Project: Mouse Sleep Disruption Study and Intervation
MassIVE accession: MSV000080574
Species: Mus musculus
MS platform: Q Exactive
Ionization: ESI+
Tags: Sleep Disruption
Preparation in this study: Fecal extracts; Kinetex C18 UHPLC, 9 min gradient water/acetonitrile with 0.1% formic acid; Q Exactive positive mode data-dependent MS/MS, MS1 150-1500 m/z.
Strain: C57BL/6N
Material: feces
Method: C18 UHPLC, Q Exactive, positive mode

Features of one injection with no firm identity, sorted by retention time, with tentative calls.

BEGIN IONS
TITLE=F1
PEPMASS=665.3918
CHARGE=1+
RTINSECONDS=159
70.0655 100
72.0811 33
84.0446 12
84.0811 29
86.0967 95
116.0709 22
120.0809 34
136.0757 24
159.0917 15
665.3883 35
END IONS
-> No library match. No formula scored well. Small ions: 159.0917 C10H11N2+, 116.0709 C5H10NO2+, 86.0967 C5H12N+, 84.0811 C5H10N+, 84.0446 C4H6NO+, 72.0811 C4H10N+, 70.0655 C4H8N+.

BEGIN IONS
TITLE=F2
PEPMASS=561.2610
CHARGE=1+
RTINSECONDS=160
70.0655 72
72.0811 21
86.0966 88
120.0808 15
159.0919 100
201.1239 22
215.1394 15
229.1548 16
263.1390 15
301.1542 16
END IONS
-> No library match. No formula scored well. Small ions: 86.0966 C5H12N+, 72.0811 C4H10N+, 70.0655 C4H8N+.

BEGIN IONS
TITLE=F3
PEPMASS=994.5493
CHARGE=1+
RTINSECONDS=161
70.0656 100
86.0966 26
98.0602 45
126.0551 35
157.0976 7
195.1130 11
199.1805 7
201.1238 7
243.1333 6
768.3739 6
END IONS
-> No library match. No formula scored well. Small ions: 86.0966 C5H12N+, 70.0656 C4H8N+.

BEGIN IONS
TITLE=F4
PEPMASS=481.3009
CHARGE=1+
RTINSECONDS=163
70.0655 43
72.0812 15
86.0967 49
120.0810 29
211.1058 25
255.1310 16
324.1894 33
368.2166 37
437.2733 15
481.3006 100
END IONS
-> C22H42N4NaO6+; most likely C22H42N4O6 as [M+Na]+. No structure assigned. Another ion of the same compound would help confirm this. Confidence 0.88.
Annotated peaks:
  70.0655 C4H8N+
  72.0812 C4H10N+
  86.0967 C5H12N+
  211.1058 C8H16N2NaO3+
  324.1894 C14H27N3NaO4+
  481.3006 C22H42N4NaO6+ (precursor)

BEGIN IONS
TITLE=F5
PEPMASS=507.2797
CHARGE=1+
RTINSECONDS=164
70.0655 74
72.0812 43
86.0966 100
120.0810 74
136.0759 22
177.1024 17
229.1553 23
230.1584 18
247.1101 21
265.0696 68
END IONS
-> C25H39N4O7+; most likely C25H38N4O7 as [M+H]+. No structure assigned. Likely class: Polypeptides. This scan alone may not settle the call. Confidence 0.91.
Annotated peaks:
  70.0655 C4H8N+
  72.0812 C4H10N+
  86.0966 C5H12N+
  136.0759 C8H10NO+
  177.1024 C10H13N2O+
  229.1553 C11H21N2O3+
  247.1101 C16H13N3+•

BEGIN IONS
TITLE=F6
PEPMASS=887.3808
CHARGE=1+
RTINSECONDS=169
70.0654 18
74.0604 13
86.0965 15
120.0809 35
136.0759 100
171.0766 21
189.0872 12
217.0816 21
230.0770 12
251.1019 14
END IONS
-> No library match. No formula scored well. Small ions: 86.0965 C5H12N+, 74.0604 C3H8NO+, 70.0654 C4H8N+.

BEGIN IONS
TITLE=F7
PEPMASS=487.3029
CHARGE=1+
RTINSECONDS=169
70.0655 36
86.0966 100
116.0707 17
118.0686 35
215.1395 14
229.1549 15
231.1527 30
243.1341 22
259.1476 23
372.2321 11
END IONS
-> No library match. No formula scored well. Small ions: 116.0707 C5H10NO2+, 86.0966 C5H12N+, 70.0655 C4H8N+.

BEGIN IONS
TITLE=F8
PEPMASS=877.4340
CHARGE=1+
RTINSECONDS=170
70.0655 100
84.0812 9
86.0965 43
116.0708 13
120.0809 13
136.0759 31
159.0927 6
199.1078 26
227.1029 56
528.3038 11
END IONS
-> Ion formula probably C40H61N8O14+. Confidence 0.60.
Annotated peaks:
  70.0655 C4H8N+
  84.0812 C5H10N+
  86.0965 C5H12N+
  116.0708 C5H10NO2+
  136.0759 C8H10NO+
  159.0927 C10H11N2+
  199.1078 C9H15N2O3+

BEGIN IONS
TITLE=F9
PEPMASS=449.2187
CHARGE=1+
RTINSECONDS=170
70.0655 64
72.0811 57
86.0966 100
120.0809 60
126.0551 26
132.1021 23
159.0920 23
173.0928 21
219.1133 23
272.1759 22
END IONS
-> [M+H]+ of C22H32N4O4S; a weak lead is CSCCC(NC(=O)C(Cc1c[nH]c2ccccc12)NC(=O)C(N)CC(C)C)C(=O)O or something close to it. Confidence 0.51.
Annotated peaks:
  70.0655 C4H8N+
  72.0811 C4H10N+
  86.0966 C5H12N+
  126.0551 C6H8NO2+
  132.1021 C6H14NO2+
  159.0920 C10H11N2+
  173.0928 C7H13N2O3+
  219.1133 C12H15N2O2+
  272.1759 C16H22N3O+

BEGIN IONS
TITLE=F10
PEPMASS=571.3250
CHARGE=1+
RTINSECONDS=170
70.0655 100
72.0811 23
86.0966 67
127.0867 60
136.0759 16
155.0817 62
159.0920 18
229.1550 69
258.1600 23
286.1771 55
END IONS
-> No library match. No formula scored well. Small ions: 86.0966 C5H12N+, 72.0811 C4H10N+, 70.0655 C4H8N+.

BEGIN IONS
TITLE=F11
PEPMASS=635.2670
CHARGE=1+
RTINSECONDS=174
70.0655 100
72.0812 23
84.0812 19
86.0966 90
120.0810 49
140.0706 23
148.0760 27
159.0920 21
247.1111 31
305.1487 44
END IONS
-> Ion formula probably C26H48N2NaO10S2+. Another ion of the same compound would help confirm this. Confidence 0.66.
Annotated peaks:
  70.0655 C4H8N+
  72.0812 C4H10N+
  84.0812 C5H10N+
  86.0966 C5H12N+
  140.0706 C7H10NO2+
  148.0760 C9H10NO+
  159.0920 C10H11N2+

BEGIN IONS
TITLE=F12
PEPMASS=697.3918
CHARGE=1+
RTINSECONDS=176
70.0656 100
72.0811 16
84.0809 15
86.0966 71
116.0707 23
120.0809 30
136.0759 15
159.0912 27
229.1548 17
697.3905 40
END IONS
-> Ion formula probably C36H53N6O8+. Another ion of the same compound would help confirm this. Confidence 0.60.
Annotated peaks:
  70.0656 C4H8N+
  72.0811 C4H10N+
  84.0809 C5H10N+
  86.0966 C5H12N+
  116.0707 C5H10NO2+
  136.0759 C8H10NO+
  159.0912 C10H11N2+
  229.1548 C11H21N2O3+
  697.3905 C36H53N6O8+ (precursor)

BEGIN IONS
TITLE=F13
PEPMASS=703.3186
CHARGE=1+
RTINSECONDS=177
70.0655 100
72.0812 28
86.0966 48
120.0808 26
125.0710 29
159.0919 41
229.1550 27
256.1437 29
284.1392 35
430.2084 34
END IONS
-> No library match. No formula scored well. Small ions: 86.0966 C5H12N+, 72.0812 C4H10N+, 70.0655 C4H8N+.

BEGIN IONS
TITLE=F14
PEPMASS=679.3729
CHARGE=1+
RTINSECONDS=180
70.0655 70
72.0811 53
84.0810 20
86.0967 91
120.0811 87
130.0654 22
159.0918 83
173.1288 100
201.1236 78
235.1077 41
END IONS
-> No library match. No formula scored well. Small ions: 159.0918 C10H11N2+, 130.0654 C9H8N+, 86.0967 C5H12N+, 84.0810 C5H10N+, 72.0811 C4H10N+, 70.0655 C4H8N+.

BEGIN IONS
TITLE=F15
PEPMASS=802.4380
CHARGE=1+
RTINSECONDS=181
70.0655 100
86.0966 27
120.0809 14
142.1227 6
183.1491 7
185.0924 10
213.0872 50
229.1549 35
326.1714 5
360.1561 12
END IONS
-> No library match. No formula scored well. Small ions: 86.0966 C5H12N+, 70.0655 C4H8N+.
